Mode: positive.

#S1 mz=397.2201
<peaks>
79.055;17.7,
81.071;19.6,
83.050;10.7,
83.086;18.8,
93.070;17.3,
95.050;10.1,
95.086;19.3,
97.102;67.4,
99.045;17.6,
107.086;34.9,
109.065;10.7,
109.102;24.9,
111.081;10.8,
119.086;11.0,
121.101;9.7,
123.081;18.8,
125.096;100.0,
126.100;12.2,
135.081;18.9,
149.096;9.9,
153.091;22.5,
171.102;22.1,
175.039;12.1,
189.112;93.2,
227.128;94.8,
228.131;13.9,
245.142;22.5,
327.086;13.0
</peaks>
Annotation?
Small ions: 109.102 C8H13+, 107.086 C8H11+, 97.102 C7H13+, 95.086 C7H11+, 81.071 C6H9+. Tentative formulas, best first: C21H33O7+ 0.13. Eluted at 244 s.

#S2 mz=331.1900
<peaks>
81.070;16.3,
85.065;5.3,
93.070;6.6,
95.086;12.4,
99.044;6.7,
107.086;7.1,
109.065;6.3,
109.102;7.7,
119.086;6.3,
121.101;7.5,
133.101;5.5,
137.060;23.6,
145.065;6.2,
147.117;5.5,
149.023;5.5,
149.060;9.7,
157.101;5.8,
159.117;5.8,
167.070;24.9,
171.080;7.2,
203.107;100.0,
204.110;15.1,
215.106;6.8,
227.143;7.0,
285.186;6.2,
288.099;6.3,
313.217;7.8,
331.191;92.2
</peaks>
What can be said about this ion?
Assigned ions: 203.107 C13H15O2+, 167.070 C9H11O3+, 137.060 C8H9O2+. Tentatively 15-Hydroxy-7-oxodehydroabietic acid, CC(C)(O)c1ccc2c(c1)C(=O)CC1C(C)(C(=O)O)CCCC21C or a related isomer (C20H26O4, [M+H]+). Eluted at 242 s.
Structure candidates for C20H26O4 [M+H]+, most likely first: 15-Hydroxy-7-oxodehydroabietic acid, CC(C)(O)c1ccc2c(c1)C(=O)CC1C(C)(C(=O)O)CCCC21C 20% | other 80%

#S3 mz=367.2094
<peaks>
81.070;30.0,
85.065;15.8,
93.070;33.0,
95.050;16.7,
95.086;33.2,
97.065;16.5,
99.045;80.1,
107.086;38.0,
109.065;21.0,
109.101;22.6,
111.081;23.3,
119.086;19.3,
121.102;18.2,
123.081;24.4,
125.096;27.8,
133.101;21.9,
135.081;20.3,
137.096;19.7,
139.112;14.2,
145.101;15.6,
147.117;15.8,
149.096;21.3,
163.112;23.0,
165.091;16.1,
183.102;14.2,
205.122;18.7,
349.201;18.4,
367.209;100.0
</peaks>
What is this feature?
Small ions: 107.086 C8H11+, 99.045 C5H7O2+, 95.086 C7H11+, 93.070 C7H9+, 81.070 C6H9+. Tentative formulas, best first: C18H32NaO6+ 0.23. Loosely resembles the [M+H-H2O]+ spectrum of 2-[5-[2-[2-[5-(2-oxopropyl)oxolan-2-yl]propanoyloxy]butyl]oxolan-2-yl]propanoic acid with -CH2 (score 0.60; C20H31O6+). Eluted at 241 s.

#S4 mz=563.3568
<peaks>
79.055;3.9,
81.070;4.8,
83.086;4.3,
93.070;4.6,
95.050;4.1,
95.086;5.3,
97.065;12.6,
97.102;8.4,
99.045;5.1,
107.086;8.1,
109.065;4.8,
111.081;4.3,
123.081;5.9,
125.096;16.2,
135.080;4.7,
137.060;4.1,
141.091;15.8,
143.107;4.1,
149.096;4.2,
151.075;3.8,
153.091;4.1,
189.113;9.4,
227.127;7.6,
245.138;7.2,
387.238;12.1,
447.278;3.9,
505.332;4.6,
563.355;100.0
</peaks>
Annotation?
Tentative composition C30H52NaO8+. This ion alone may not settle the call. Eluted at 244 s.

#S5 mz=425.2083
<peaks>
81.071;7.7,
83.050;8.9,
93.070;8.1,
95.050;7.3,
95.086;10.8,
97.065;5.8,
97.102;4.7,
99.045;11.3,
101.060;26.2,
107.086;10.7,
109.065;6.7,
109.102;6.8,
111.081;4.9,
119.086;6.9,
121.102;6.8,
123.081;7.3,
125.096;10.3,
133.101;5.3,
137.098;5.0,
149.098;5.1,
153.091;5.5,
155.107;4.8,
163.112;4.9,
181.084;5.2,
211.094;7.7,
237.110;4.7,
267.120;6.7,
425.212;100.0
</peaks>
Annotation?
Small ions: 107.086 C8H11+, 101.060 C5H9O2+, 99.045 C5H7O2+, 95.086 C7H11+, 83.050 C5H7O+. Eluted at 243 s.

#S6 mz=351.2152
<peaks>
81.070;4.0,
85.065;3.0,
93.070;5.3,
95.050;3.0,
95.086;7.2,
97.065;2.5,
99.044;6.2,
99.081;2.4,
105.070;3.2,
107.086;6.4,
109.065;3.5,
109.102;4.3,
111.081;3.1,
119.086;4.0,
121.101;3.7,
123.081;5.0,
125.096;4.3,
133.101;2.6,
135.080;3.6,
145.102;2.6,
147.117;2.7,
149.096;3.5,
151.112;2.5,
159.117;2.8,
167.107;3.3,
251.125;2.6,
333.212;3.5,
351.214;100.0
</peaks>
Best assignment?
Small ions: 109.102 C8H13+, 107.086 C8H11+, 99.044 C5H7O2+, 95.086 C7H11+, 93.070 C7H9+. Tentative formulas, best first: C20H31O5+ 0.44. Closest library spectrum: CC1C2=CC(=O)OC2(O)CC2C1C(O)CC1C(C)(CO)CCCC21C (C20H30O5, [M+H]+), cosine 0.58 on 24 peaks; too weak to name it. Eluted at 245 s.

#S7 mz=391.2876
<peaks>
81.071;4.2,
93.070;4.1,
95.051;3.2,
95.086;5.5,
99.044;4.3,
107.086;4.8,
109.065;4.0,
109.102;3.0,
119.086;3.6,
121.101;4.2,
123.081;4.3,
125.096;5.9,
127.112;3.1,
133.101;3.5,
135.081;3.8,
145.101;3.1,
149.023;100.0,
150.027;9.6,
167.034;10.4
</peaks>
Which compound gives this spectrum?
Small ions: 95.086 C7H11+. Tentative formulas, best first: C21H43O4S+ 0.32. Eluted at 242 s.

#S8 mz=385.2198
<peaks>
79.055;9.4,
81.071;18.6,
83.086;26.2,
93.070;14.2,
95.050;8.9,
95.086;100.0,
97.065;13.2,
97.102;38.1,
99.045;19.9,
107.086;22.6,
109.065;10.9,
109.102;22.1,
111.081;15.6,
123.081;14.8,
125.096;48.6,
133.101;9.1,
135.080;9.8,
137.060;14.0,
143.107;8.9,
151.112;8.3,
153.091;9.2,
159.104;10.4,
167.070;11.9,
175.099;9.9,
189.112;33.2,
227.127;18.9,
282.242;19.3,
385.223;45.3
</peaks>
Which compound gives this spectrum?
Tentative composition C20H33O7+. This ion alone may not settle the call. Eluted at 239 s.

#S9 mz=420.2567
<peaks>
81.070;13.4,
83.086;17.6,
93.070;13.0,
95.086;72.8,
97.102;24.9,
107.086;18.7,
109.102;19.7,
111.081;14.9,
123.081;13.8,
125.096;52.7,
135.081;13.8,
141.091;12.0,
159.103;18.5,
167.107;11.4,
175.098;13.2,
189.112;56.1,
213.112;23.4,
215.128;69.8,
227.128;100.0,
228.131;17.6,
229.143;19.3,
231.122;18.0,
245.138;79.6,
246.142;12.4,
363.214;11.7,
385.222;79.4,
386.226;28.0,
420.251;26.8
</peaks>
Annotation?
Tentative composition C20H38NO8+. Eluted at 241 s.

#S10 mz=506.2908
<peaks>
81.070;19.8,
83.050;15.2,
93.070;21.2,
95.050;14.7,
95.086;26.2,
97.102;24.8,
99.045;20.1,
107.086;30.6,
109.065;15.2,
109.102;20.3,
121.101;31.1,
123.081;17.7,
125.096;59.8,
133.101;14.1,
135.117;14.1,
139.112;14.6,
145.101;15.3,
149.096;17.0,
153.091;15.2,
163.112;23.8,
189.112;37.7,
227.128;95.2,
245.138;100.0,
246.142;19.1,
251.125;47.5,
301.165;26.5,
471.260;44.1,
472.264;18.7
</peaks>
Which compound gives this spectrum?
Small ions: 121.101 C9H13+, 107.086 C8H11+, 97.102 C7H13+, 95.086 C7H11+, 93.070 C7H9+. Eluted at 241 s.

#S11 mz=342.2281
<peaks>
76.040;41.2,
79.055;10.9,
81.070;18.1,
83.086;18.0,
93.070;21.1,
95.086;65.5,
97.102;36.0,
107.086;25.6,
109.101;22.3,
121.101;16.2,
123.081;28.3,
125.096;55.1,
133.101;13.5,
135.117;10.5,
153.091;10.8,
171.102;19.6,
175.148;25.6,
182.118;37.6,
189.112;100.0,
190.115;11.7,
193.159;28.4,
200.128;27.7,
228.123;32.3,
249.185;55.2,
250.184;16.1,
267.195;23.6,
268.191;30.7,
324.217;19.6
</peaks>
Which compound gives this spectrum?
Fragments: 249.185 C16H25O2+, 189.112 C9H17O4+, 95.086 C7H11+, 76.040 C2H6NO2+. Tentatively the lipid FA 16:2;O2 amide of glycine (C18H31NO5, [M+H]+). Eluted at 246 s.

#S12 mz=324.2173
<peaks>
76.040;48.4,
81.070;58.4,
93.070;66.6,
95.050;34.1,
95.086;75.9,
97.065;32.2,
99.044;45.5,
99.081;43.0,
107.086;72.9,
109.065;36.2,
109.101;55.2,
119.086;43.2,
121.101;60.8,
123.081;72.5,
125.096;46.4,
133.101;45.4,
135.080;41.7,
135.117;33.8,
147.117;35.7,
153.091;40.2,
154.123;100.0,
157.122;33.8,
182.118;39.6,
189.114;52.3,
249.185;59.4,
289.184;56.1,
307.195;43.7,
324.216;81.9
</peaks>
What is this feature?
Mass differences fit C2H5NO2 to 249.185. Tentatively the lipid FA 16:3;O amide of glycine (C18H29NO4, [M+H]+). This scan alone may not settle the call. Eluted at 247 s.

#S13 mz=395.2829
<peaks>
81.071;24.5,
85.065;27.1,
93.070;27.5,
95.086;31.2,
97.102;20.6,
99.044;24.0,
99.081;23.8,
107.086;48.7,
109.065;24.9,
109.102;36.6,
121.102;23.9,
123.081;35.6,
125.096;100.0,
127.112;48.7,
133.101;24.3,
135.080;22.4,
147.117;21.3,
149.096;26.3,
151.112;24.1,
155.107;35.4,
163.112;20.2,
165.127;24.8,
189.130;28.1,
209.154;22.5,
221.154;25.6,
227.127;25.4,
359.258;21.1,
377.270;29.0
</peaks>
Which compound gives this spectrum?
Small ions: 109.102 C8H13+, 107.086 C8H11+, 95.086 C7H11+, 93.070 C7H9+, 85.065 C5H9O+. Tentative formulas, best first: C20H43O5S+ 0.13. Eluted at 246 s.

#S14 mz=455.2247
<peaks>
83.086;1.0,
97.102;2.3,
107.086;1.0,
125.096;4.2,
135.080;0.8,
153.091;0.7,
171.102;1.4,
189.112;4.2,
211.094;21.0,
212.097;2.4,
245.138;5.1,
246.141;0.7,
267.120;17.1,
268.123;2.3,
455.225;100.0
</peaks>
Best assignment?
Tentative composition C21H36NaO9+. Eluted at 240 s.

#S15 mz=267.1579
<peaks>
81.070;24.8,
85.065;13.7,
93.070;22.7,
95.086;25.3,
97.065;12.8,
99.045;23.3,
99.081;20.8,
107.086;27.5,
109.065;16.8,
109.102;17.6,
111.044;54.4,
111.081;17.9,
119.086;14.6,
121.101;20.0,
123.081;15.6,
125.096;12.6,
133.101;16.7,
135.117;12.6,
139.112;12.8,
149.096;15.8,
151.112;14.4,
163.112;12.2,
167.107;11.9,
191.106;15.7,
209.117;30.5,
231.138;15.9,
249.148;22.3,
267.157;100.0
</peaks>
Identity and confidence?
Mass differences fit H2O to 249.148, 2 H2O to 231.138, C5H8O4 to 135.117. Tentative formulas, best first: C15H23O4+ 0.83. Assuming C15H23O4+: peaks explained: 209.117 C12H17O3+, 111.044 C6H7O2+, 107.086 C8H11+, 99.045 C5H7O2+, 95.086 C7H11+, 81.070 C6H9+. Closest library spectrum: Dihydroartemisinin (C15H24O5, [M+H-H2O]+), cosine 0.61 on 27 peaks; too weak to name it. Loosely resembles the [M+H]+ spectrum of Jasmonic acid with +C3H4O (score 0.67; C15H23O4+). Eluted at 239 s.

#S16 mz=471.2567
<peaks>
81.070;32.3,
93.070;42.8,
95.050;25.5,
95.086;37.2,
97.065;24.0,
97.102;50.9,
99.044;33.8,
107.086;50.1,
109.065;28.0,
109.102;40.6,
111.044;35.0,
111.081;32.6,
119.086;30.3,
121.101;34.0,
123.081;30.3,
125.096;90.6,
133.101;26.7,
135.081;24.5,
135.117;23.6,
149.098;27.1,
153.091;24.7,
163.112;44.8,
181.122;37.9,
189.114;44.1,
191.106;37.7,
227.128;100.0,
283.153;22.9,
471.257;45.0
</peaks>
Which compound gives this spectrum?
Tentative composition C24H39O9+. Eluted at 247 s.

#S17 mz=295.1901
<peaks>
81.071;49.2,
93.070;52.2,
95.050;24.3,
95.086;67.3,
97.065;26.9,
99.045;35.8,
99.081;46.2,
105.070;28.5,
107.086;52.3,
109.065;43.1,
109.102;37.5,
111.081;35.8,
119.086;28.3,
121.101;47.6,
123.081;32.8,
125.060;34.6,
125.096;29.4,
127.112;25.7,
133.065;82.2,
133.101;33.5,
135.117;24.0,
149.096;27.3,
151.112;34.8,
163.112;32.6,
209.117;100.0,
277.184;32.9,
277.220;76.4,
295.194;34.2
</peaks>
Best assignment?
Fragments: 209.117 C12H17O3+, 133.065 C9H9O+, 95.086 C7H11+. Likely formula C17H26O4 ([M+H]+, ion C17H27O4+). Eluted at 244 s.

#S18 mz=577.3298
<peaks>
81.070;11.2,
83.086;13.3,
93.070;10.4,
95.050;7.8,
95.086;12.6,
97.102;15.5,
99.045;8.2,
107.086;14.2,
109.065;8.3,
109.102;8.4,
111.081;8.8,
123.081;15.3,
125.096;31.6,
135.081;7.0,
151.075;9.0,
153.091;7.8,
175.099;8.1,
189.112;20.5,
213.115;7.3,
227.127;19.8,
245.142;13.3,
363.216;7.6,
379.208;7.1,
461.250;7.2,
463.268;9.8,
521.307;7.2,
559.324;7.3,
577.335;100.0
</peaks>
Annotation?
Small ions: 107.086 C8H11+, 97.102 C7H13+, 95.086 C7H11+, 83.086 C6H11+, 81.070 C6H9+. Tentative formulas, best first: C31H49N2O6S+ 0.16. Eluted at 248 s.

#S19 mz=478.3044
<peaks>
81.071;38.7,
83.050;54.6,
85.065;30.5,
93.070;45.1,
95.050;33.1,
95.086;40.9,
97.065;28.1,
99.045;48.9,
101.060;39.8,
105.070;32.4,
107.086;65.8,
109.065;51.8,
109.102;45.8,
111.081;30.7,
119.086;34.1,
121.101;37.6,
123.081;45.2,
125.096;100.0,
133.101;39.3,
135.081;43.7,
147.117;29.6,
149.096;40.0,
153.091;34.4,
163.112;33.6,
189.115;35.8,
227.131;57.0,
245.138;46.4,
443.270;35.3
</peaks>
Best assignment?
Tentative composition C23H44NO9+. Eluted at 239 s.

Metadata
Listed for the study as a whole: Homo sapiens, environmental samples
MS platform: Orbitrap (Q-Exactive)
Preparation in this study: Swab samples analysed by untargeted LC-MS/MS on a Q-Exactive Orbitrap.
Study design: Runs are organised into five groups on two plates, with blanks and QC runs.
Material: swab
Repository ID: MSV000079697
